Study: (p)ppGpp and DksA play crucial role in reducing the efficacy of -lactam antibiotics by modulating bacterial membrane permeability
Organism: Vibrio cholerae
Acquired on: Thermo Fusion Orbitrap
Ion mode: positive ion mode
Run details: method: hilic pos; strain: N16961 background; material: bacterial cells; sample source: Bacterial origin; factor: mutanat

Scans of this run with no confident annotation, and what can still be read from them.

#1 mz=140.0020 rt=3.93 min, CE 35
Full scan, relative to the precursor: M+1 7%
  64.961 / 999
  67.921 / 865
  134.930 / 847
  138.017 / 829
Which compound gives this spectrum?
Reads as inorganic or metal-containing ion.

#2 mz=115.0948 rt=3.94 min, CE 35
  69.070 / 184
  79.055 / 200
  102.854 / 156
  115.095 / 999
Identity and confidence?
The ion is C6H12NO+. What was isolated is the M+1 isotope of that ion. The spectrum may be mixed.

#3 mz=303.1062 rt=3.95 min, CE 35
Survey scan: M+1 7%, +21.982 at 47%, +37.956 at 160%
  62.060 / 30
  81.070 / 47
  82.074 / 27
  84.081 / 20
  102.092 / 337
  103.095 / 69
  110.035 / 25
  112.896 / 25
  123.117 / 69
  124.121 / 25
  135.031 / 74 C5H3N4O+ from *c1nc(O)c2[nH]cnc2n1
  152.057 / 999 C5H6N5O+
  153.041 / 39
What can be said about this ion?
[2M+H]+ of C5H5N5O, probably guanine, Nc1nc(O)c2[nH]cnc2n1. This ion alone may not settle the call.

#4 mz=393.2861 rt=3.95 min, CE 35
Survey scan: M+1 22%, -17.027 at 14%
  54.025 / 34
  57.070 / 72 C4H9+
  62.045 / 36
  79.976 / 37
  104.938 / 38
  112.896 / 135
  130.966 / 38
  190.113 / 35
  215.156 / 35
  275.176 / 38
  277.015 / 37
  292.203 / 47 C16H26N3O2+
  293.187 / 51 C16H25N2O3+
  302.187 / 75
  337.716 / 35
  376.261 / 999 C21H34N3O3+ loss of NH3
Identity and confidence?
Tentatively CC(C)(C)C(=O)Nc1cc(NC(=O)C(C)(C)C)cc(NC(=O)C(C)(C)C)c1 (C21H33N3O3, [M+NH4]+). A better scan would help confirm this.
Chance of each structure for C21H33N3O3 [M+NH4]+: CC(C)(C)C(=O)Nc1cc(NC(=O)C(C)(C)C)cc(NC(=O)C(C)(C)C)c1, p=0.55; other, p=0.45

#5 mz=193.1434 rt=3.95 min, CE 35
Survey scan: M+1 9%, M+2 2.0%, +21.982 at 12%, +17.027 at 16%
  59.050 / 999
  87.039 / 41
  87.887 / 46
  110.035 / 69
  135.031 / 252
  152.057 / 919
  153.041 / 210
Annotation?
Ion C9H21O4+, likely [M+H]+ of C9H20O4; structure open. Much of the strong signal is not assigned to this ion.

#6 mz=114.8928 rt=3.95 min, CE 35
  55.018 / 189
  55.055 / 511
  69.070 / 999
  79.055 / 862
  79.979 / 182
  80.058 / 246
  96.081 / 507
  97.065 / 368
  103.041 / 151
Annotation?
No confident match or formula. The spectrum may be mixed.

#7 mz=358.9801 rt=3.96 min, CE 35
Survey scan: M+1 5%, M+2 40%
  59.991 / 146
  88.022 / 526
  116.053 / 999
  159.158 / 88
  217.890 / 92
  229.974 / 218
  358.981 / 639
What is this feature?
Reads as aluminium adduct ion (AlC15H8O7S+).

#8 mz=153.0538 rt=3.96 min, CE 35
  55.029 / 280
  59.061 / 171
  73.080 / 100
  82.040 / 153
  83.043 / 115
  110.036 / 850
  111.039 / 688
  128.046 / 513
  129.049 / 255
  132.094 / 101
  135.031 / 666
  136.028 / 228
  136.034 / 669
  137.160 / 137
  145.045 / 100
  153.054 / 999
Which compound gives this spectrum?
No confident match or formula. The spectrum may be mixed.

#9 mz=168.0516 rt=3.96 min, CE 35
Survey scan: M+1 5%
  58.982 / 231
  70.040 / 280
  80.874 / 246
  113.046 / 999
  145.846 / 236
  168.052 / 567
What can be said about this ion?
Ion C5H6N5O2+, likely [M+H]+ of C5H5N5O2; structure open.
Chance of each structure for C5H5N5O2 [M+H]+: 1-hydroxy-6-imino-7,9-dihydropurin-8-one, N=c1c2[nH]c(=O)[nH]c2ncn1O, p=0.15; Nc1c(=O)ncn2c(=O)[nH][nH]c12, p=0.06; 2,8-Dihydroxyadenine, Nc1nc(O)nc2nc(O)[nH]c12, p=0.05; other, p=0.74

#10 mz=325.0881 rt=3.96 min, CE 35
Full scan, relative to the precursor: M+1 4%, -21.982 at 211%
  59.890 / 115
  92.977 / 114
  94.983 / 127
  100.027 / 100
  113.953 / 108
  113.958 / 117
  174.039 / 999 C5H5N5NaO+
  224.824 / 115
Annotation?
[2M+Na]+ of C5H5N5O, probably guanine, Nc1nc(O)c2[nH]cnc2n1. This ion alone may not settle the call.

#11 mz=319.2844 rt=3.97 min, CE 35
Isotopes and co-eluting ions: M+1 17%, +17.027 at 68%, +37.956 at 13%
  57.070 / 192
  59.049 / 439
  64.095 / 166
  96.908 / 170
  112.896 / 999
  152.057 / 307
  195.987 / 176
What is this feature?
Unassigned.

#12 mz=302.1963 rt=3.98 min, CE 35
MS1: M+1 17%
  62.060 / 62 C2H8NO+
  81.070 / 137 C6H9+
  84.081 / 112 C5H10N+
  102.092 / 999 C5H12NO+
  112.896 / 45
  123.117 / 232 C9H15+
  128.107 / 43 C7H14NO+
  152.057 / 122
  302.197 / 523 C15H28NO5+ precursor
Annotation?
Tentatively CC1(C)CC(OC(=O)CCC(=O)O)CC(C)(C)N1CCO (C15H27NO5, [M+H]+).
Chance of each structure for C15H27NO5 [M+H]+: CC1(C)CC(OC(=O)CCC(=O)O)CC(C)(C)N1CCO, p=0.64; CC1(C)CC(O)CC(C)(C)N1CCOC(=O)CCC(=O)O, p=0.05; CCON1C(C)(C)CC(OC(=O)CCC(=O)O)CC1(C)C, p=0.04; CC(O)N1C(C)(C)CC(OC(=O)CCC(=O)O)CC1(C)C, p=0.03; other, p=0.24

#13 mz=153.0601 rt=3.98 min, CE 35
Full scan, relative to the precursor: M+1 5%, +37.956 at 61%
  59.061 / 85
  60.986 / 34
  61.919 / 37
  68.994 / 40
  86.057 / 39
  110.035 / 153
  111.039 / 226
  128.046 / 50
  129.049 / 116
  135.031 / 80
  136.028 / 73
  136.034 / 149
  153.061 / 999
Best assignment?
The ion is C5H6N5O+. What was isolated is the M+1 isotope of that ion.

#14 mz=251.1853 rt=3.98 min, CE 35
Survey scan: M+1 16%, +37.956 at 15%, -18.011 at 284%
  57.034 / 173 C3H5O+
  59.050 / 999 C3H7O+
  93.903 / 44
  117.091 / 54 C6H13O2+
  135.114 / 45
Best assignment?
Tentatively Tetrapropylene glycol, CC(O)COC(C)COC(C)COC(C)CO (C12H26O5, [M+H]+). Class: Organooxygen compounds.
Chance of each structure for C12H26O5 [M+H]+: Tetrapropylene glycol, CC(O)COC(C)COC(C)COC(C)CO, p=0.53; CC(O)COC(C)COCC(C)OCC(C)O, p=0.06; 1-[2-[2-(2-hydroxypropoxy)propoxy]propoxy]propan-2-ol, CC(O)COCC(C)OCC(C)OCC(C)O, p=0.05; CC(O)COCC(C)OC(C)COCC(C)O, p=0.05; 3-[3-[3-(3-hydroxypropoxy)propoxy]propoxy]propan-1-ol, OCCCOCCCOCCCOCCCO, p=0.05; other, p=0.26

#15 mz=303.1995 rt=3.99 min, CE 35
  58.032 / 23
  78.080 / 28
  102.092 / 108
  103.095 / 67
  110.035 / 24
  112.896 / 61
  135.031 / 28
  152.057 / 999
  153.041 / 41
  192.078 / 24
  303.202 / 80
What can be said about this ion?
The ion is C15H28NO5+. What was isolated is the M+1 isotope of that ion. The spectrum may be mixed.

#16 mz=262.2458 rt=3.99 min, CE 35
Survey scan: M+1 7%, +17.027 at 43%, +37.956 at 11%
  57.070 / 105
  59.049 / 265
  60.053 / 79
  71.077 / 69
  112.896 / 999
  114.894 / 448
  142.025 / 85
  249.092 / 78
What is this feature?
The ion is C15H33O3+. What was isolated is the M+1 isotope of that ion.

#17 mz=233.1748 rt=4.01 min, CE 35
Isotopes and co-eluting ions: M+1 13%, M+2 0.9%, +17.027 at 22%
  53.040 / 61
  57.034 / 999 C3H5O+
  58.014 / 67
  59.050 / 350 C3H7O+
  103.001 / 50
  113.901 / 65
What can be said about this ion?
Best ion formula, uncertain: C12H25O4+.
Chance of each structure: Tetrapropylene glycol, CC(O)COC(C)COC(C)COC(C)CO as [M+H-H2O]+, p=0.05; 3-[3-(3-prop-2-enoxypropoxy)propoxy]propan-1-ol, C=CCOCCCOCCCOCCCO as [M+H]+, p=0.04; CC=COC(C)COCC(C)OCC(C)O as [M+H]+ (in silico), p=0.03; other, p=0.88

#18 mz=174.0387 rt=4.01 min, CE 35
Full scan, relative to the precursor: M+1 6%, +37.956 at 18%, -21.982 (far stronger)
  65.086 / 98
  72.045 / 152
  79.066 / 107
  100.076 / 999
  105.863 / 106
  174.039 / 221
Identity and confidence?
The ion is C5H5N5NaO+. This ion alone may not settle the call. Much of the strong signal is not assigned to this ion.

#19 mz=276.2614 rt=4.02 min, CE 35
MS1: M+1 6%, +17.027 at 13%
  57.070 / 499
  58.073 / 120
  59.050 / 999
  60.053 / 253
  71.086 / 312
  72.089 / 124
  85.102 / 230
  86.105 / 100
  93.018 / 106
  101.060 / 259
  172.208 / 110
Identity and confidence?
Ion C16H35O3+, likely [M+H]+ of C16H34O3; structure open. What was isolated is the M+1 isotope of that ion.

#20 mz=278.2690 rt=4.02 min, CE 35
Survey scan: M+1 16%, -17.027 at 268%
  57.070 / 325 C4H9+
  59.050 / 999 C3H7O+
  71.086 / 305 C5H11+
  85.102 / 259 C6H13+
  87.091 / 35
  103.076 / 732 C5H11O2+
  121.086 / 134 C5H13O3+
  149.024 / 63
  219.058 / 59
Which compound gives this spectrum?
[M+NH4]+ of C15H32O3; a weak lead is 1-[2-(2-methoxyethoxy)ethoxy]decane, CCCCCCCCCCOCCOCCOC or something close to it. Class: Organooxygen compounds.
Chance of each structure for C15H32O3 [M+NH4]+: 1-[2-(2-methoxyethoxy)ethoxy]decane, CCCCCCCCCCOCCOCCOC, p=0.52; 2-(1-decoxypropan-2-yloxy)ethanol, CCCCCCCCCCOCC(C)OCCO, p=0.04; other, p=0.44

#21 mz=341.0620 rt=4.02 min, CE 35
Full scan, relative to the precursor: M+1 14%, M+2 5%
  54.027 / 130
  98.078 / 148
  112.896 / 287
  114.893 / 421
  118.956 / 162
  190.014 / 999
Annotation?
Reads as inorganic or metal-containing ion. A better scan would help confirm this.

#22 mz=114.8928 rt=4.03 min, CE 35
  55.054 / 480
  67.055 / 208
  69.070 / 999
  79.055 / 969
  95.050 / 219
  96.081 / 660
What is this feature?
Not annotated.
